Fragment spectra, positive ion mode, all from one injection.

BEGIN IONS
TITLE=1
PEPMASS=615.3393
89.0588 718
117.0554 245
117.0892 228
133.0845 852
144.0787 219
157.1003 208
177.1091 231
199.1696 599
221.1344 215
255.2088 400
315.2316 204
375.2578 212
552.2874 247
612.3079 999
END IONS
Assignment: Tentative composition C31H51O12+. This scan alone may not settle the call. RT 364 s.

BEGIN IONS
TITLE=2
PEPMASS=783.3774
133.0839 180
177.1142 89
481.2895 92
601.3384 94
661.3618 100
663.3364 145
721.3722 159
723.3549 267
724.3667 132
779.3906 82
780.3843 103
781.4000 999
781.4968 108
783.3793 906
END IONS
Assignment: Mass differences fit C2H4O2 to 723.3549. RT 364 s.

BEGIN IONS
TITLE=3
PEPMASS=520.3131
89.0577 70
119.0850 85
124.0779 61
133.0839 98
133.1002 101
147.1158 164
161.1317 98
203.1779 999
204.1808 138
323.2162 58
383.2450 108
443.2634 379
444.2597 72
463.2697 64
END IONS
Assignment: Tentative composition C25H46NO10+. Confidence 0.70. RT 365 s.
Annotated peaks: 119.0850 = C9H11+; 133.1002 = C10H13+; 147.1158 = C11H15+; 161.1317 = C12H17+; 203.1779 = C15H23+; 383.2450 = C24H33NO3+•; 443.2634 = C23H39O8+ (loss of C2H7NO2); 444.2597 = C22H38NO8+ (loss of C3H8O2)

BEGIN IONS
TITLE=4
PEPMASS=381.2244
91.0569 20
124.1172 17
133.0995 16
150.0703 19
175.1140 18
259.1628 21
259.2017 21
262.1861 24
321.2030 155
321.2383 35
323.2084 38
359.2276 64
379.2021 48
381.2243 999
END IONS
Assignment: Tentative composition C19H34NaO6+. RT 364 s.

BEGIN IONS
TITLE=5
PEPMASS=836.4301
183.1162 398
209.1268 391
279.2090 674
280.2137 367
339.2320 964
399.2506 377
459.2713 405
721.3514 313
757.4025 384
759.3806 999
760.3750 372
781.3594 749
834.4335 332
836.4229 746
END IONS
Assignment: Unknown. RT 362 s.

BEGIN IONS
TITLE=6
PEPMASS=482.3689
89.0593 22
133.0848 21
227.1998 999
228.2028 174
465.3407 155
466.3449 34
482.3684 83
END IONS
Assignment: Likely CCCCCCCCCCCC(=O)OCCOCCOCCOCCOCCOCCO or a close isomer (C24H48O8, [M+NH4]+). Likely class: Fatty Acyls. Confidence 0.77. RT 379 s.
Ranked candidates for C24H48O8 [M+NH4]+: CCCCCCCCCCCC(=O)OCCOCCOCCOCCOCCOCCO: 0.77; none of these: 0.23
Annotated peaks: 227.1998 = C14H27O2+; 465.3407 = C24H49O8+ (loss of NH3); 482.3684 = precursor

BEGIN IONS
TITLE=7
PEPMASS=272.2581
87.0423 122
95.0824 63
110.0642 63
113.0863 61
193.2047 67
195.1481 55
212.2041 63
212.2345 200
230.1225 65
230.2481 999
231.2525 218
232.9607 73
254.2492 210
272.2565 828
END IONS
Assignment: Likely formula C16H33NO2 ([M+H]+, ion C16H34NO2+). This scan alone may not settle the call. Confidence 0.89. RT 361 s.
Ranked candidates for C16H33NO2 [M+H]+: CC(=O)NCCCCCCCCCCCCCCO (in silico): 0.06; CCCCCCCCCCCCC(CO)NC(C)=O (in silico): 0.04; none of these: 0.90
Annotated peaks: 230.2481 = C14H32NO+ (loss of C2H2O); 272.2565 = precursor

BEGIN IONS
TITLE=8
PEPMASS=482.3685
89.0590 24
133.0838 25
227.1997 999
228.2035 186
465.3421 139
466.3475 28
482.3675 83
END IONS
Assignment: Likely CCCCCCCCCCCC(=O)OCCOCCOCCOCCOCCOCCO or a close isomer (C24H48O8, [M+NH4]+). Confidence 0.77. RT 376 s.
Ranked candidates for C24H48O8 [M+NH4]+: CCCCCCCCCCCC(=O)OCCOCCOCCOCCOCCOCCO: 0.77; none of these: 0.23
Annotated peaks: 227.1997 = C14H27O2+; 465.3421 = C24H49O8+ (loss of NH3); 482.3675 = precursor

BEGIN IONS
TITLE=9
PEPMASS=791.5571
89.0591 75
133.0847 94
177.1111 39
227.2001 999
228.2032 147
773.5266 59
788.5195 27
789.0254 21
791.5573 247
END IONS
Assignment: [M+NH4]+ of C38H76O15; a weak lead is CCCCCCCCCCCC(=O)OCCOCCOCCOCCOCCOCCOCCOCCOCCOCCOCCOCCOCCO or something close to it. The selected precursor is its M+1 isotope peak. Confidence 0.65. RT 372 s.

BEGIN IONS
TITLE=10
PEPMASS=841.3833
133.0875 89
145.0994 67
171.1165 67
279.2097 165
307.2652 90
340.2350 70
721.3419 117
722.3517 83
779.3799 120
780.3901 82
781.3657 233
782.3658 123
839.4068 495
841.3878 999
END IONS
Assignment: Tentative composition C41H54N8NaO10+. This scan alone may not settle the call. Confidence 0.76. RT 363 s.
Annotated peaks: 171.1165 = C13H15+; 279.2097 = C21H27+; 782.3658 = C39H51N8NaO8+•; 841.3878 = precursor

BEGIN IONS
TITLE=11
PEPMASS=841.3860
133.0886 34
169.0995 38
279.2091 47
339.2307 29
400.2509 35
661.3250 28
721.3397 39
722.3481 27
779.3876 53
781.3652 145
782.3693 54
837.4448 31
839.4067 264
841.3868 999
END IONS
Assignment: Tentative composition C41H54N8NaO10+. This scan alone may not settle the call. Confidence 0.79. RT 362 s.
Annotated peaks: 779.3876 = C40H52N8NaO7+ (loss of CH2O3); 841.3868 = precursor

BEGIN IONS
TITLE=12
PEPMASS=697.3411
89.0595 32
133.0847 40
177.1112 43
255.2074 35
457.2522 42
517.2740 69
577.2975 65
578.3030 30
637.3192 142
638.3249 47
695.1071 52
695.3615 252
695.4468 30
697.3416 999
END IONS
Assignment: Tentative composition C33H54NaO14+. This scan alone may not settle the call. Confidence 0.81. RT 364 s.
Annotated peaks: 89.0595 = C4H9O2+; 133.0847 = C6H13O3+; 457.2522 = C25H38NaO6+; 517.2740 = C27H42NaO8+ (loss of C6H12O6); 637.3192 = C31H50NaO12+ (loss of C2H4O2); 697.3416 = precursor

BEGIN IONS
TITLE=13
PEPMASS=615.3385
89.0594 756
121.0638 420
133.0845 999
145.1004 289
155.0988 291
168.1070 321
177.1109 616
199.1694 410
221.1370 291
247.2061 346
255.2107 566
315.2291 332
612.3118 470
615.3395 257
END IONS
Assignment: Tentative composition C31H51O12+. This scan alone may not settle the call. RT 365 s.

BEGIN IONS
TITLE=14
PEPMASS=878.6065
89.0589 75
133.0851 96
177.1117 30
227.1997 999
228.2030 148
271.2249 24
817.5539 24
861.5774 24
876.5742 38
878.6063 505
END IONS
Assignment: Likely CCCCCCCCCCCC(=O)OCCOCCOCCOCCOCCOCCOCCOCCOCCOCCOCCOCCOCCOCCOCCO or a close isomer (C42H84O17, [M+NH4]+). Confidence 0.76. RT 373 s.
Ranked candidates for C42H84O17 [M+NH4]+: CCCCCCCCCCCC(=O)OCCOCCOCCOCCOCCOCCOCCOCCOCCOCCOCCOCCOCCOCCOCCO: 0.76; none of these: 0.24
Annotated peaks: 89.0589 = C4H9O2+; 133.0851 = C6H13O3+; 227.1997 = C14H27O2+; 878.6063 = precursor

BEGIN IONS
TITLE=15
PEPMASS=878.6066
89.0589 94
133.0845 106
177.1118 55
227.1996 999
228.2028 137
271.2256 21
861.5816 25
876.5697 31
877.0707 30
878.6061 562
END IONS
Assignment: Likely CCCCCCCCCCCC(=O)OCCOCCOCCOCCOCCOCCOCCOCCOCCOCCOCCOCCOCCOCCOCCO or a close isomer (C42H84O17, [M+NH4]+). Confidence 0.76. RT 371 s.
Ranked candidates for C42H84O17 [M+NH4]+: CCCCCCCCCCCC(=O)OCCOCCOCCOCCOCCOCCOCCOCCOCCOCCOCCOCCOCCOCCOCCO: 0.76; none of these: 0.24
Annotated peaks: 89.0589 = C4H9O2+; 227.1996 = C14H27O2+; 878.6061 = precursor

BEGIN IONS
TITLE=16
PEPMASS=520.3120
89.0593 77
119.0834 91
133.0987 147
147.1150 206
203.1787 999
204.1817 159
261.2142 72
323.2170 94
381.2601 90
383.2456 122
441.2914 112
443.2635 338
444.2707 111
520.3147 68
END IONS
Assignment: Tentative composition C25H46NO10+. Confidence 0.70. RT 363 s.
Annotated peaks: 89.0593 = C4H9O2+; 203.1787 = C15H23+; 383.2456 = C24H33NO3+•; 443.2635 = C23H39O8+ (loss of C2H7NO2); 444.2707 = C23H40O8+•; 520.3147 = precursor

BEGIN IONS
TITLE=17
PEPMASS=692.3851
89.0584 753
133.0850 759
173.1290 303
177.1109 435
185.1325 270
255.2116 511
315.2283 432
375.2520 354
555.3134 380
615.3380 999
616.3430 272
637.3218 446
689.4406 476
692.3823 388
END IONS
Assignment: Tentative composition C33H58NO14+. Confidence 0.65. RT 365 s.
Annotated peaks: 133.0850 = C6H13O3+; 185.1325 = C14H17+; 255.2116 = C19H27+; 375.2520 = C23H35O4+; 555.3134 = C29H47O10+ (loss of C4H11NO4); 615.3380 = C31H51O12+ (loss of C2H7NO2); 692.3823 = precursor

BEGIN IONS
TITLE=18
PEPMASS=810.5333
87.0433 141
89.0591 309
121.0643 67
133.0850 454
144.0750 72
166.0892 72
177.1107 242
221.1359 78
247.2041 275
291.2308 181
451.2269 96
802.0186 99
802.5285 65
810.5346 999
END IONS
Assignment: Small ions: 89.0591 C4H9O2+, 87.0433 C4H7O2+. RT 370 s.

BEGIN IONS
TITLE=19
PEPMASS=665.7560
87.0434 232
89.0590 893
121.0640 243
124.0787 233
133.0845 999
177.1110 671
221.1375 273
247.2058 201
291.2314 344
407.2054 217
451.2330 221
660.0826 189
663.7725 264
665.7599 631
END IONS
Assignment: Small ions: 89.0590 C4H9O2+, 87.0434 C4H7O2+. RT 367 s.

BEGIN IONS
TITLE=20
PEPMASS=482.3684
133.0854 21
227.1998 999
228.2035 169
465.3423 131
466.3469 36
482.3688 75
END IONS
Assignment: Likely CCCCCCCCCCCC(=O)OCCOCCOCCOCCOCCOCCO or a close isomer (C24H48O8, [M+NH4]+). Confidence 0.77. RT 377 s.
Ranked candidates for C24H48O8 [M+NH4]+: CCCCCCCCCCCC(=O)OCCOCCOCCOCCOCCOCCO: 0.77; none of these: 0.23
Annotated peaks: 227.1998 = C14H27O2+; 465.3423 = C24H49O8+ (loss of NH3); 482.3688 = precursor

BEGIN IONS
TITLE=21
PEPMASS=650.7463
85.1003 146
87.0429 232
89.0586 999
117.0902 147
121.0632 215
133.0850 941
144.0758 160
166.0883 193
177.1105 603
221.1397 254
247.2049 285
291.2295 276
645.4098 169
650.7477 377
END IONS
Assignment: Small ions: 144.0758 C5H10N3O2+, 89.0586 C4H9O2+, 87.0429 C4H7O2+, 85.1003 C6H13+. RT 368 s.

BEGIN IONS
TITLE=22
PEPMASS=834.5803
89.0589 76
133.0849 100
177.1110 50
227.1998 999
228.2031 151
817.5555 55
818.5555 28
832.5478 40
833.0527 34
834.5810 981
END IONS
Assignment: Likely CCCCCCCCCCCC(=O)OCCOCCOCCOCCOCCOCCOCCOCCOCCOCCOCCOCCOCCOCCO or a close isomer (C40H80O16, [M+NH4]+). Confidence 0.76. RT 372 s.
Ranked candidates for C40H80O16 [M+NH4]+: CCCCCCCCCCCC(=O)OCCOCCOCCOCCOCCOCCOCCOCCOCCOCCOCCOCCOCCOCCO: 0.76; none of these: 0.24
Annotated peaks: 89.0589 = C4H9O2+; 133.0849 = C6H13O3+; 227.1998 = C14H27O2+; 817.5555 = C40H81O16+ (loss of NH3); 834.5810 = precursor

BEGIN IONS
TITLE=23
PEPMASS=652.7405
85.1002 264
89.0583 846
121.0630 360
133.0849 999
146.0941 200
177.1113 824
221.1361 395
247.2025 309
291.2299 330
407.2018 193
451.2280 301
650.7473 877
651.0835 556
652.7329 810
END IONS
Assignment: Small ions: 85.1002 C6H13+. RT 368 s.

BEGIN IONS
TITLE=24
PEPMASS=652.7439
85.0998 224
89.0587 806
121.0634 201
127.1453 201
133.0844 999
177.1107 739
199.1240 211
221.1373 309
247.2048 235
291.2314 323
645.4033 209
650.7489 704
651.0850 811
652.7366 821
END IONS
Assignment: Small ions: 89.0587 C4H9O2+. RT 367 s.

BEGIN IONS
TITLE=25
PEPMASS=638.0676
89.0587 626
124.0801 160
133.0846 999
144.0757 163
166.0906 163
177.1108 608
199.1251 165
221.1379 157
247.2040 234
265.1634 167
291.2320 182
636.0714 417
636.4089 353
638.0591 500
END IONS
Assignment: Small ions: 144.0757 C5H10N3O2+, 89.0587 C4H9O2+. RT 367 s.

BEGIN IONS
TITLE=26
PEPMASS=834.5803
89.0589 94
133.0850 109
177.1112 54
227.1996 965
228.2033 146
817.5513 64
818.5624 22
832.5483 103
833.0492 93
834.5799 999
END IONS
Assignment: Likely CCCCCCCCCCCC(=O)OCCOCCOCCOCCOCCOCCOCCOCCOCCOCCOCCOCCOCCOCCO or a close isomer (C40H80O16, [M+NH4]+). Confidence 0.76. RT 371 s.
Ranked candidates for C40H80O16 [M+NH4]+: CCCCCCCCCCCC(=O)OCCOCCOCCOCCOCCOCCOCCOCCOCCOCCOCCOCCOCCOCCO: 0.76; none of these: 0.24
Annotated peaks: 89.0589 = C4H9O2+; 133.0850 = C6H13O3+; 227.1996 = C14H27O2+; 817.5513 = C40H81O16+ (loss of NH3); 834.5799 = precursor

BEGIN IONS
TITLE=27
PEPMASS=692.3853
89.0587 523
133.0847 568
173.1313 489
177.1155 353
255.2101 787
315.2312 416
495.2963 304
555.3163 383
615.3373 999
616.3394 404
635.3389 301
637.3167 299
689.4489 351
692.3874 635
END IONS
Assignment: Tentative composition C33H58NO14+. Confidence 0.65. RT 364 s.
Annotated peaks: 89.0587 = C4H9O2+; 133.0847 = C6H13O3+; 173.1313 = C13H17+; 255.2101 = C19H27+; 315.2312 = C21H31O2+; 495.2963 = C27H43O8+ (loss of C6H15NO6); 555.3163 = C29H47O10+ (loss of C4H11NO4); 615.3373 = C31H51O12+ (loss of C2H7NO2); 692.3874 = precursor

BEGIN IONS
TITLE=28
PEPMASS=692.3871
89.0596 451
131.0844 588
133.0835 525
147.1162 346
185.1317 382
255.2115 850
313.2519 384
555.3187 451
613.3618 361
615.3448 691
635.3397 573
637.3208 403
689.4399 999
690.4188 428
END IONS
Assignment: Tentative composition C33H58NO14+. This scan alone may not settle the call. Confidence 0.78. RT 363 s.
Annotated peaks: 89.0596 = C4H9O2+; 131.0844 = C10H11+; 147.1162 = C11H15+; 185.1317 = C14H17+; 255.2115 = C19H27+; 313.2519 = C22H33O+

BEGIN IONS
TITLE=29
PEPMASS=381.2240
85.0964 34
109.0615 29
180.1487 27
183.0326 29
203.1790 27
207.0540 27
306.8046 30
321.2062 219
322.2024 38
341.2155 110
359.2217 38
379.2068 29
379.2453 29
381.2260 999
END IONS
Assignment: Tentative composition C19H34NaO6+. RT 364 s.

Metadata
Organism: Homo sapiens
Acquired on: maXis
Preparation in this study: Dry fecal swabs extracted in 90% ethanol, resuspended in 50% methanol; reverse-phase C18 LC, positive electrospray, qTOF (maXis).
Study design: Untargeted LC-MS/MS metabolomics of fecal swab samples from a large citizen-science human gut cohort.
Sample metadata: material: feces; extract: 90% ethanol, resuspended in 50% methanol
Title: AmericanGut3K dataset
